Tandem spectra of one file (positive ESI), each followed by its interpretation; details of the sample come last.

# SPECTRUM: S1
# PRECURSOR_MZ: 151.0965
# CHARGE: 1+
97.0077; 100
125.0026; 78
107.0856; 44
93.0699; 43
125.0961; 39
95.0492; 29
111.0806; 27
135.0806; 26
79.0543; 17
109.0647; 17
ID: C6H15O4+; most likely C6H14O4 as [M+H]+. No structure assigned. Some main peaks are unassigned, so the spectrum may be mixed. Eluted at 0.7 min.

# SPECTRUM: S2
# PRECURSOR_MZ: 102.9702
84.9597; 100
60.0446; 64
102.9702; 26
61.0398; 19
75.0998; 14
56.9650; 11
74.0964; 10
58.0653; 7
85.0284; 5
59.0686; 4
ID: Probably not a sample metabolite as such: calcium adduct ion, CaC2H2NNa+. Eluted at 0.7 min.

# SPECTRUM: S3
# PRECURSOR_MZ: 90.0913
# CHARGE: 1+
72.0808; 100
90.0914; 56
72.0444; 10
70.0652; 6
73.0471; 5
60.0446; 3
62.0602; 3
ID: [M+H]+ of C4H11NO; a weak lead is Dimethylethanolamine, CN(C)CCO or something close to it. Eluted at 0.7 min.
Ranked candidates for C4H11NO [M+H]+: 45% Dimethylethanolamine, CN(C)CCO; 55% something else
Peaks: 72.0808: C4H10N+ (loss of H2O); 90.0914: precursor

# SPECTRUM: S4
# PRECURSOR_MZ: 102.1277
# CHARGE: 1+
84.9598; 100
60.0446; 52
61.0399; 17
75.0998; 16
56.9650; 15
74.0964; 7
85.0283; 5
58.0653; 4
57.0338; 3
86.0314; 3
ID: Ion formula probably C6H16N+. Some main peaks are unassigned, so the spectrum may be mixed. Eluted at 0.7 min.

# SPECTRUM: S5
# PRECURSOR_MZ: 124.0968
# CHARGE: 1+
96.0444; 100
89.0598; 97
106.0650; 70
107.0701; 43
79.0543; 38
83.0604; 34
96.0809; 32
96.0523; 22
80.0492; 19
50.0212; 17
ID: Neutral losses: NH3 to 107.0701, H2O + NH3 to 89.0598. Small ions: 107.0701 C4H11O3+. No confident formula. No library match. Eluted at 0.8 min.

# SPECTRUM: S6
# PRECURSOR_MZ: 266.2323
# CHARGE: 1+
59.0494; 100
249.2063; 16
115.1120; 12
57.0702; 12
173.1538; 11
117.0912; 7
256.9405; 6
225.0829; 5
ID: [M+NH4]+ of C13H28O4; a weak lead is Tri(propylene glycol) butyl ether, CCCCOCC(C)OCC(C)OCC(C)O or something close to it. Eluted at 0.8 min.
Ranked candidates for C13H28O4 [M+NH4]+: 19% Tri(propylene glycol) butyl ether, CCCCOCC(C)OCC(C)OCC(C)O; 14% 3-[3-(3-butoxypropoxy)propoxy]propan-1-ol, CCCCOCCCOCCCOCCCO; 67% something else
Peaks: 57.0702: C4H9+; 59.0494: C3H7O+; 115.1120: C7H15O+; 117.0912: C6H13O2+; 173.1538: C10H21O2+ (loss of C3H11NO2); 249.2063: C13H29O4+ (loss of NH3)

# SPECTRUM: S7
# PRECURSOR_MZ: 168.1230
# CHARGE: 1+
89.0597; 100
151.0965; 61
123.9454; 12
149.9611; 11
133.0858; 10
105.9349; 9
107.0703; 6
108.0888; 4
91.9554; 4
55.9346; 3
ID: [M+NH4]+ of C6H14O4; a weak lead is Triethylene glycol, OCCOCCOCCO or something close to it. Likely class: Organooxygen compounds. Eluted at 0.8 min.
Ranked candidates for C6H14O4 [M+NH4]+: 48% Triethylene glycol, OCCOCCOCCO; 52% something else
Peaks: 89.0597: C4H9O2+ (loss of C2H9NO2); 107.0703: C4H11O3+ (loss of C2H7NO); 133.0858: C6H13O3+ (loss of H2O + NH3); 151.0965: C6H15O4+ (loss of NH3)

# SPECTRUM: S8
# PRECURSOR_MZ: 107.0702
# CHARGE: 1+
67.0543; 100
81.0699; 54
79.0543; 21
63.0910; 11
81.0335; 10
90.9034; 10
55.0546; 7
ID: Ion formula probably C4H11O3+. Some main peaks are unassigned, so the spectrum may be mixed. Eluted at 0.8 min.

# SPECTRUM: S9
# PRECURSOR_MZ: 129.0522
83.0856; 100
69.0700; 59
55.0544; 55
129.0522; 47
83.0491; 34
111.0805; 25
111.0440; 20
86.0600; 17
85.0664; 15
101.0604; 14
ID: Ion formula probably C4H10NaO3+. Another ion of the same compound would help confirm this. Eluted at 0.8 min.

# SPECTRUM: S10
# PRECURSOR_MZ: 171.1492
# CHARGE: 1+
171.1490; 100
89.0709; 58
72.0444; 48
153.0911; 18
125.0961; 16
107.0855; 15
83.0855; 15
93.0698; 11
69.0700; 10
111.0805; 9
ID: Ion formula probably C9H19N2O+. This spectrum alone may not be enough to confirm it. Eluted at 0.8 min.
Ranked candidates for C9H18N2O [M+H]+: 12% 3-Cyclohexyl-1,1-dimethylurea, CN(C)C(=O)NC1CCCCC1; 88% something else
Peaks: 69.0700: C5H9+; 72.0444: C3H6NO+ (loss of C6H13N); 83.0855: C6H11+ (loss of C3H8N2O); 89.0709: C3H9N2O+ (loss of C6H10); 93.0698: C7H9+ (loss of C2H10N2O); 107.0855: C8H11+ (loss of CH8N2O); 111.0805: C7H11O+ (loss of C2H8N2); 125.0961: C8H13O+ (loss of CH6N2); 171.1490: precursor

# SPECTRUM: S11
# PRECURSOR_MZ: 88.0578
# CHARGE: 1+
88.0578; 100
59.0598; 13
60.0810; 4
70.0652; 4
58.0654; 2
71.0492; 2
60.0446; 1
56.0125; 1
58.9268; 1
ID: No confident formula. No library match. Eluted at 0.8 min.

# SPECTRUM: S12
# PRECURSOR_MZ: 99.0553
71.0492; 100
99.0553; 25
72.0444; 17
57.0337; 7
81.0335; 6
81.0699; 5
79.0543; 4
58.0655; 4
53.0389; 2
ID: C4H7N2O+; most likely C4H6N2O as [M+H]+. No structure assigned. Eluted at 0.8 min.

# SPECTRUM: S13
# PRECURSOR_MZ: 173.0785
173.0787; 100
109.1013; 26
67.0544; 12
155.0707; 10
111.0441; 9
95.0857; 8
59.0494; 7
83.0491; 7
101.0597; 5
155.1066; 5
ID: Ion formula probably C6H14NaO4+. This spectrum alone may not be enough to confirm it. Eluted at 0.8 min.

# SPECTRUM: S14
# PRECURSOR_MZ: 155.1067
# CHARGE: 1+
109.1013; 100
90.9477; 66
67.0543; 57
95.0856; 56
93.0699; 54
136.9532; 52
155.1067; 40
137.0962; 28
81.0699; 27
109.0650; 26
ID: C9H15O2+; most likely C9H14O2 as [M+H]+. No structure assigned. Eluted at 0.8 min.
Peaks: 67.0543: C5H7+ (loss of C4H8O2); 81.0699: C6H9+ (loss of C3H6O2); 93.0699: C7H9+ (loss of C2H6O2); 95.0856: C7H11+ (loss of C2H4O2); 109.0650: C7H9O+ (loss of C2H6O); 109.1013: C8H13+ (loss of CH2O2); 137.0962: C9H13O+ (loss of H2O); 155.1067: precursor

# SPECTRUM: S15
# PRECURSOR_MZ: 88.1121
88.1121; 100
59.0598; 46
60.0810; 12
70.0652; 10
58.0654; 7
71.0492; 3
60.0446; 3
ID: C5H14N+; most likely C5H13N as [M+H]+. No structure assigned. Eluted at 0.8 min.

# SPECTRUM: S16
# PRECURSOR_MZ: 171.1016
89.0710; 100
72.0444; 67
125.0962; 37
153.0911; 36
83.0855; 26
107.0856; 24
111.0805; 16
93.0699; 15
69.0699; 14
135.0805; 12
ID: C9H15O3+; most likely C9H14O3 as [M+H]+. No structure assigned. Eluted at 0.9 min.
Peaks: 69.0699: C5H9+; 83.0855: C6H11+ (loss of C3H4O3); 93.0699: C7H9+ (loss of C2H6O3); 107.0856: C8H11+ (loss of CH2O2 + H2O); 111.0805: C7H11O+ (loss of C2H4O2); 125.0962: C8H13O+ (loss of CH2O2); 135.0805: C9H11O+ (loss of 2 H2O); 153.0911: C9H13O2+ (loss of H2O)

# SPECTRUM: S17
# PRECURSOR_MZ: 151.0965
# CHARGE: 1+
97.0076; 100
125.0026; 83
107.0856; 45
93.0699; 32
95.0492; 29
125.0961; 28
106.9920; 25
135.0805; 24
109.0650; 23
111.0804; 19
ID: C6H15O4+; most likely C6H14O4 as [M+H]+. No structure assigned. Some main peaks are unassigned, so the spectrum may be mixed. Eluted at 0.9 min.

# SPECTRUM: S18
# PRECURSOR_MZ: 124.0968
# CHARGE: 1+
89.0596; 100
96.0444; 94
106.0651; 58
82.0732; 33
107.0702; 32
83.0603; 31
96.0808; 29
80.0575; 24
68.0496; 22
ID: Neutral losses: NH3 to 107.0702, H2O + NH3 to 89.0596. Small ions: 107.0702 C4H11O3+. No confident formula. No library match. Eluted at 0.9 min.

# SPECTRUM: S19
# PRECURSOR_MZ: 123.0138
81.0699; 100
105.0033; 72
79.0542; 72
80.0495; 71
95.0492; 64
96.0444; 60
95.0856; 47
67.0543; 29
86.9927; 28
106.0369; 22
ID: Neutral losses: H2O to 105.0033, 2 H2O to 86.9927. No confident formula. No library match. Eluted at 0.9 min.

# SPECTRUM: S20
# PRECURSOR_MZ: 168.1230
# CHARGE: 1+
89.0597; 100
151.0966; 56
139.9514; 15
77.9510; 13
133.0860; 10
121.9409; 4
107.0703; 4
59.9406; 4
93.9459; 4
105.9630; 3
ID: [M+NH4]+ of C6H14O4; a weak lead is Triethylene glycol, OCCOCCOCCO or something close to it. Eluted at 1.0 min.
Ranked candidates for C6H14O4 [M+NH4]+: 41% Triethylene glycol, OCCOCCOCCO; 59% something else
Peaks: 89.0597: C4H9O2+ (loss of C2H9NO2); 107.0703: C4H11O3+ (loss of C2H7NO); 133.0860: C6H13O3+ (loss of H2O + NH3); 151.0966: C6H15O4+ (loss of NH3)

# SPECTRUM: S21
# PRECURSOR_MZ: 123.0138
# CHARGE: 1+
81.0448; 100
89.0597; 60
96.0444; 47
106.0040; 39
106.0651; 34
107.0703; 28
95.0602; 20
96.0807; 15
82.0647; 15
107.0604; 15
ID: No confident formula. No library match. Eluted at 1.0 min.

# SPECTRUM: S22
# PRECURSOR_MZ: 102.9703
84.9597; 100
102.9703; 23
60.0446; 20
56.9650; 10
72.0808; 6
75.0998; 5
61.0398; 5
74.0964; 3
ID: Probably not a sample metabolite as such: calcium adduct ion, CaC2H2NNa+. Eluted at 1.1 min.

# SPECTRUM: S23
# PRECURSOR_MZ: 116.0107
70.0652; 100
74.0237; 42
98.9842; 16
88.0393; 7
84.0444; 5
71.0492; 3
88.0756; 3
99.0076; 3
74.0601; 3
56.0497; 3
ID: Neutral losses: NH3 to 98.9842. No confident formula. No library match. Eluted at 1.2 min.

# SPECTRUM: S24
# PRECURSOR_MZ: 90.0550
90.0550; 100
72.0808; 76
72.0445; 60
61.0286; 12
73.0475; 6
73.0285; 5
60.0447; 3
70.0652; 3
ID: C3H8NO2+; most likely C3H7NO2 as [M+H]+. No structure assigned. Eluted at 1.2 min.

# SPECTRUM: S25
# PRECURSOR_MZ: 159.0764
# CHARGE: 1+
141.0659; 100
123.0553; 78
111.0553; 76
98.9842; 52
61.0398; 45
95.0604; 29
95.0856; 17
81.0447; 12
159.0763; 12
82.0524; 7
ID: [M+H]+ of C6H10N2O3, probably 1-(1H-imidazol-4-yl)propane-1,2,3-triol, OCC(O)C(O)c1c[nH]cn1. Eluted at 1.2 min.
Ranked candidates for C6H10N2O3 [M+H]+: 72% 1-(1H-imidazol-4-yl)propane-1,2,3-triol, OCC(O)C(O)c1c[nH]cn1; 28% something else
Peaks: 81.0447: C4H5N2+ (loss of C2H6O3); 95.0604: C5H7N2+ (loss of CH2O2 + H2O); 111.0553: C5H7N2O+ (loss of CH4O2); 123.0553: C6H7N2O+ (loss of 2 H2O); 141.0659: C6H9N2O2+ (loss of H2O); 159.0763: precursor

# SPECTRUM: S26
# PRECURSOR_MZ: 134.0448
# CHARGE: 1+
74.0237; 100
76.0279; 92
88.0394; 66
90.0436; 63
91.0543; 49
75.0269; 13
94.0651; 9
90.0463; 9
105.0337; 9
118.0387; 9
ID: [M+H]+ of C4H7NO4, probably Aspartic acid, NC(CC(=O)O)C(=O)O. Some main peaks are unassigned, so the spectrum may be mixed. Eluted at 1.2 min.

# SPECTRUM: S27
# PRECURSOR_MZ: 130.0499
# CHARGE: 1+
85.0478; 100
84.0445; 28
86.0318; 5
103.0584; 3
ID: The ion is C5H8NO3+. Some main peaks are unassigned, so the spectrum may be mixed. Eluted at 1.2 min.

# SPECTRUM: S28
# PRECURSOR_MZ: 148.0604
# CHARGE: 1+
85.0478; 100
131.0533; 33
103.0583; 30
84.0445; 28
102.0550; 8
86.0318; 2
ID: The ion is C5H10NO4+. Some main peaks are unassigned, so the spectrum may be mixed. Eluted at 1.3 min.

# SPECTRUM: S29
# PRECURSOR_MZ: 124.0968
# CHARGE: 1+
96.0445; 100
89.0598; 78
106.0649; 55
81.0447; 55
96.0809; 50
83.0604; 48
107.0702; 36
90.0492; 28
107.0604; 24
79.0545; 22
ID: Neutral losses: NH3 to 107.0702, H2O + NH3 to 89.0598. Small ions: 107.0702 C4H11O3+. No confident formula. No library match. Eluted at 1.3 min.

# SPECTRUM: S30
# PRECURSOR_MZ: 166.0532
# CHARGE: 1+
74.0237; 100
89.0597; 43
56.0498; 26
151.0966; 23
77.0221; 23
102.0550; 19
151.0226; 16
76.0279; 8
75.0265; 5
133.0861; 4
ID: [M+H]+ of C5H11NO3S, probably Methionine sulfoxide, C[S+]([O-])CCC(N)C(=O)O. Likely class: Carboxylic acids and derivatives. Eluted at 1.4 min.
Ranked candidates for C5H11NO3S [M+H]+: 76% Methionine sulfoxide, C[S+]([O-])CCC(N)C(=O)O; 24% something else
Peaks: 56.0498: C3H6N+; 74.0237: C2H4NO2+ (loss of C3H8OS); 89.0597: C4H9O2+ (loss of CH3NOS); 102.0550: C4H8NO2+ (*CCC(N)C(=O)O)

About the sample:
MS platform: Q Exactive HF
Method: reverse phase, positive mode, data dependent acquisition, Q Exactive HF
Run type: pooled QC
Study: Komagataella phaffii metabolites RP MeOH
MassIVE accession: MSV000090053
